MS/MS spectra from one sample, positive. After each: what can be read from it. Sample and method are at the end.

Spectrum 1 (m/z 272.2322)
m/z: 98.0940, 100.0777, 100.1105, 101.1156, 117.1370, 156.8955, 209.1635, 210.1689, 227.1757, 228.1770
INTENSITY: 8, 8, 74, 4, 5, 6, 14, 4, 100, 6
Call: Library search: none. Formula candidates: C14H30N3O2+ (score 0.37, explains 60%). Neutral losses: C2H7N to 227.1757. Small ions: 100.1105 C6H14N+. RT 1.3 min.

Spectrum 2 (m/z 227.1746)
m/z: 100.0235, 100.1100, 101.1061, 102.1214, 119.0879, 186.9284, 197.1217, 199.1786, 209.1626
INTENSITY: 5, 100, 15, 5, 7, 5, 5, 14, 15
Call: The ion is C12H23N2O2+. This scan alone may not settle the call. Much of the strong signal is not assigned to this ion. RT 1.3 min.

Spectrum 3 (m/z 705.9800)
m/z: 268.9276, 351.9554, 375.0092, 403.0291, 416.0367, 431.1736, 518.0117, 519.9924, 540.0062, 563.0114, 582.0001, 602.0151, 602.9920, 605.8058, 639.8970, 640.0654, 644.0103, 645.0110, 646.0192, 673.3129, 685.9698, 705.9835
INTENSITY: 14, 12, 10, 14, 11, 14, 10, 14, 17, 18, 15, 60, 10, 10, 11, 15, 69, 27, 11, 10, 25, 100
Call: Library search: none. Formula candidates: C23H12F3N3O18P+ (score 0.08, explains 75%). Neutral losses: HF to 685.9698. RT 2.2 min.

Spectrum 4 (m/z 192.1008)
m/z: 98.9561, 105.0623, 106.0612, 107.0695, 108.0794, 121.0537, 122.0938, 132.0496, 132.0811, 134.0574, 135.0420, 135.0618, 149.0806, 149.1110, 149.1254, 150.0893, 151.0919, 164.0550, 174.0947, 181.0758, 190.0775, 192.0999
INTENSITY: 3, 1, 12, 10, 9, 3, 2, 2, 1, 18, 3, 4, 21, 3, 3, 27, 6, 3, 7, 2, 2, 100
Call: The ion is C11H14NO2+. This scan alone may not settle the call. RT 2.4 min.

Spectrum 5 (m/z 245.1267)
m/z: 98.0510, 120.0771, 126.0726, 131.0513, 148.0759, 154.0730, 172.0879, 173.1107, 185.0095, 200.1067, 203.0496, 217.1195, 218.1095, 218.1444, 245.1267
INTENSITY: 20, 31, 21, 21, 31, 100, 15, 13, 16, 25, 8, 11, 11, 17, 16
ann: -, -, -, -, C9H10NO+ loss of C5H7NO, -, -, -, -, C13H14NO+ loss of CH3NO, -, -, -, -, C14H17N2O2+ precursor
Call: [M+H]+ of C14H16N2O2; probably cyclo(L-Phe-D-Pro), O=C1NC(Cc2ccccc2)C(=O)N2CCCC12 or a near isomer. RT 3.0 min.
Possible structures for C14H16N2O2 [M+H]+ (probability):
  0.47 cyclo(L-Phe-D-Pro), O=C1NC(Cc2ccccc2)C(=O)N2CCCC12
  0.06 CC=C1NC(=O)C(Cc2ccccc2)N(C)C1=O
  0.47 something else

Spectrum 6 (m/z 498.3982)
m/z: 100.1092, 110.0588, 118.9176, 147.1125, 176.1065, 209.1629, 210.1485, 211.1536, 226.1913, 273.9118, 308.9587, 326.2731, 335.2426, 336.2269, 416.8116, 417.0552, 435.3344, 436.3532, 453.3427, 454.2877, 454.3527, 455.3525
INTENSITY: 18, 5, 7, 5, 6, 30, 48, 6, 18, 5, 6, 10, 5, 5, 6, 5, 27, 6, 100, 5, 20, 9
ann: -, -, -, -, C11H14NO+, -, C12H20NO2+, -, -, -, -, -, -, -, -, -, C23H47O7+ loss of C2H9NO, -, C23H49O8+ loss of C2H7N, -, -, -
Call: Tentative composition C25H56NO8+. The call may need more than this one scan. RT 3.2 min.

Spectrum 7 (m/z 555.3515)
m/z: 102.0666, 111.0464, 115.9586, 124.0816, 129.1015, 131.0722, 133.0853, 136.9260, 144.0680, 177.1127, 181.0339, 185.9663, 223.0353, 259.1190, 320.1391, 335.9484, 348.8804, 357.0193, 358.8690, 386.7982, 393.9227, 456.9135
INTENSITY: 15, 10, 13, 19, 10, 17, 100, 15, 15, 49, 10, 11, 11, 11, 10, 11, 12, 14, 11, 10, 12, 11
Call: Tentative composition C30H51O9+. Much of the strong signal is not assigned to this ion. RT 3.8 min.

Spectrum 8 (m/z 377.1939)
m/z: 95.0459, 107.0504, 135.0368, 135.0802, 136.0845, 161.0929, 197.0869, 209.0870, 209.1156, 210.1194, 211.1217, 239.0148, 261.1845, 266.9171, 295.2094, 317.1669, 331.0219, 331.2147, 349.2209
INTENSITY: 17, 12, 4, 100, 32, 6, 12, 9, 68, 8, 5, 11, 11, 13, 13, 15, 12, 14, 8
ann: -, -, -, C9H11O+, -, -, -, -, C12H17O3+, -, -, -, C17H25O2+, -, -, -, -, -, -
Call: [M+H]+ of C21H28O6, probably Bisphenol A bis(2,3-dihydroxypropyl) ether, CC(C)(c1ccc(OCC(O)CO)cc1)c1ccc(OCC(O)CO)cc1. This scan alone may not settle the call. RT 4.0 min.
Possible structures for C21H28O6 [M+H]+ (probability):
  0.77 Bisphenol A bis(2,3-dihydroxypropyl) ether, CC(C)(c1ccc(OCC(O)CO)cc1)c1ccc(OCC(O)CO)cc1
  0.23 something else

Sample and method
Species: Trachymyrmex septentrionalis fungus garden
Instrument: maXis
Sample metadata: material: fungus garden; method: C18 UHPLC, maXis Q-TOF ESI; extract: DCM:MeOH 2:1
Project: 20180213 NSF FGA metadata MassIVE
MassIVE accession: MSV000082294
